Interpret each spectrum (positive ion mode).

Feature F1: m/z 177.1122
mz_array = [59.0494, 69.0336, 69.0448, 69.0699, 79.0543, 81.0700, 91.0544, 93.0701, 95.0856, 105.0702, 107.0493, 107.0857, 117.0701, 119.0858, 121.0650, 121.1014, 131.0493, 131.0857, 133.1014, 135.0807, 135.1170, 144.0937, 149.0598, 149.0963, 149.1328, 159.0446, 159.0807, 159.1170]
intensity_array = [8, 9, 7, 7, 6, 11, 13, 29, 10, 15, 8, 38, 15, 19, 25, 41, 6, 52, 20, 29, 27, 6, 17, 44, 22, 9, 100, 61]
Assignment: Ion formula probably C8H17O4+. Eluted at 868 s.

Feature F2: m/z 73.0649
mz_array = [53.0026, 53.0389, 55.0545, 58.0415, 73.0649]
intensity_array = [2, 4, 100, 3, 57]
ion = ["", "", "C4H7+ (H2O lost)", "", "C4H9O+ precursor"]
Assignment: Likely formula C4H8O ([M+H]+, ion C4H9O+). Class: Organooxygen compounds. (p = 0.95). Eluted at 870 s.
Possible structures for C4H8O [M+H]+ (probability): Butanone, CCC(C)=O (0.47); 2-methylpropanal, CC(C)C=O (0.11); not listed (0.42)

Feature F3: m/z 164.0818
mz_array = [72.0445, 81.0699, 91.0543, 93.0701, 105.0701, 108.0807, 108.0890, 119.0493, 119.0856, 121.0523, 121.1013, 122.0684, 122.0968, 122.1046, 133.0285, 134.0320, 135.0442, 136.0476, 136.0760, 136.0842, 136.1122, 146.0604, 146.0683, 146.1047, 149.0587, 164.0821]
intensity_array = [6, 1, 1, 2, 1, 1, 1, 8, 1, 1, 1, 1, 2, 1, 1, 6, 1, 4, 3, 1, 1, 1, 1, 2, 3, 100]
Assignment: Likely formula C8H9N3O ([M+H]+, ion C8H10N3O+). Eluted at 869 s.

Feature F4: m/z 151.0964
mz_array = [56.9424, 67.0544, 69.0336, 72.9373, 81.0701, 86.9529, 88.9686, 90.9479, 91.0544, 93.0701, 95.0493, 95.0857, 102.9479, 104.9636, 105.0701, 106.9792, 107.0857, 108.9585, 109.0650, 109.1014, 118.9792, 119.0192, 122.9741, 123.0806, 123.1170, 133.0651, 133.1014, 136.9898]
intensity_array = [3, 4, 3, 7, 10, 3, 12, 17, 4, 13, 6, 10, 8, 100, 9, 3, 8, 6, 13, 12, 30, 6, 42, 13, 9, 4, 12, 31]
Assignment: Likely formula C6H14O4 ([M+H]+, ion C6H15O4+). Some main peaks are unassigned, so the spectrum may be mixed. Eluted at 866 s.

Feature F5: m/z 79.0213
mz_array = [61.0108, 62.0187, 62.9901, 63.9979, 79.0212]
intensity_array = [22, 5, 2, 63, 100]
ion = ["C2H5S+ (H2O lost)", "", "", "", "C2H7OS+ precursor"]
Assignment: C2H6OS, seen as [M+H]+; assigned to Dimethyl sulfoxide, C[S+](C)[O-]. (p = 0.90). Eluted at 863 s.
Possible structures for C2H6OS [M+H]+ (probability): Dimethyl sulfoxide, C[S+](C)[O-] (0.90); not listed (0.10)

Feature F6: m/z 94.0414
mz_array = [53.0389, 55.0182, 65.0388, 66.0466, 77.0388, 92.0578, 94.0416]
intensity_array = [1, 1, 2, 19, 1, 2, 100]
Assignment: Precursor loses CO to 66.0466. Fragments with one fitting formula: 65.0388 C5H5+, 53.0389 C4H5+. Eluted at 864 s.

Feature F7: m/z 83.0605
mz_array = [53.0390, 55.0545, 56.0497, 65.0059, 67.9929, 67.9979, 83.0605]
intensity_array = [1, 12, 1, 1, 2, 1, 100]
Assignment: Likely formula C4H6N2 ([M+H]+, ion C4H7N2+). Eluted at 867 s.

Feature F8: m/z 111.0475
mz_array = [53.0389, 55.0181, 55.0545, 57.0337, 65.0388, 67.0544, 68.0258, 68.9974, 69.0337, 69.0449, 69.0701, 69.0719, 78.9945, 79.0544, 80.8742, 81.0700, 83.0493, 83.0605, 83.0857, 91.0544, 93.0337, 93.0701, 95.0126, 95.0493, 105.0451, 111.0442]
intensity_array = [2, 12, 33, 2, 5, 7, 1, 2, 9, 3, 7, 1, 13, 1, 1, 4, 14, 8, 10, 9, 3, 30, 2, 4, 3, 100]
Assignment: Unassigned. Eluted at 872 s.

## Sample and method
Mass spectrometer: Q Exactive HF
Study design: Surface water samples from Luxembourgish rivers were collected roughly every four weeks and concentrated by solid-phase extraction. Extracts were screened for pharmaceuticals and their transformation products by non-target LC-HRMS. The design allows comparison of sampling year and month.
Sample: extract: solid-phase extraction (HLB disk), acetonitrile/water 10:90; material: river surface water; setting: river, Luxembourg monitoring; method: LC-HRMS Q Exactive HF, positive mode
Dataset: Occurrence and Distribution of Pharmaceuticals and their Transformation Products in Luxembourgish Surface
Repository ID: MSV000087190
